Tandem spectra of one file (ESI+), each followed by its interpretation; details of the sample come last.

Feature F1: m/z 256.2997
81.070=1
83.087=1
88.076=1
95.086=1
97.103=1
140.068=1
144.175=14 "C9H22N+"
145.178=2
186.222=1 "C12H28N+ loss of C5H10"
256.300=100 "C17H38N+ (precursor)"
Interpretation: Composition C17H38N+; not identified further. Likely class: Organonitrogen compounds. A better scan would help confirm this. It comes off at 7.7 min.

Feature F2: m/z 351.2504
81.071=6 "C6H9+"
83.087=2 "C6H11+"
89.061=4
95.086=11 "C7H11+"
109.102=5 "C8H13+"
123.118=2 "C9H15+"
147.117=2 "C11H15+"
151.098=3 "C6H15O4+"
230.143=2
305.250=25
306.253=9
306.910=2
335.298=3
351.250=100 "C19H36NaO4+ (precursor)"
Interpretation: C19H36NaO4+; most likely C19H36O4 as [M+Na]+. No structure assigned. A better scan would help confirm this. It comes off at 7.7 min.

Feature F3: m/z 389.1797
83.050=8 "C5H7O+"
111.044=16 "C6H7O2+"
127.077=5 "C7H11O2+"
129.056=5 "C6H9O3+"
149.023=100 "C8H5O3+"
155.070=98 "C8H11O3+"
156.073=10
167.036=11 "C8H7O4+"
173.081=32 "C8H13O4+"
174.087=4
217.107=17 "C10H17O5+"
261.132=5 "C12H21O6+"
345.157=4 "C16H25O8+ loss of C2H4O"
389.180=38 "C18H29O9+ (precursor)"
Interpretation: [M+H]+ of C18H28O9; best candidate, uncertain: 1,4,7,14,17-pentaoxacyclotricosane-8,13,18,23-tetrone, O=C1CCCCC(=O)OCCOC(=O)CCCCC(=O)OCCOCCO1. It comes off at 7.7 min.
Chance of each structure for C18H28O9 [M+H]+: 1,4,7,14,17-pentaoxacyclotricosane-8,13,18,23-tetrone, O=C1CCCCC(=O)OCCOC(=O)CCCCC(=O)OCCOCCO1 (0.65); other (0.35)

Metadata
Organism or sample type: Homo sapiens
Instrument: Q Exactive
Study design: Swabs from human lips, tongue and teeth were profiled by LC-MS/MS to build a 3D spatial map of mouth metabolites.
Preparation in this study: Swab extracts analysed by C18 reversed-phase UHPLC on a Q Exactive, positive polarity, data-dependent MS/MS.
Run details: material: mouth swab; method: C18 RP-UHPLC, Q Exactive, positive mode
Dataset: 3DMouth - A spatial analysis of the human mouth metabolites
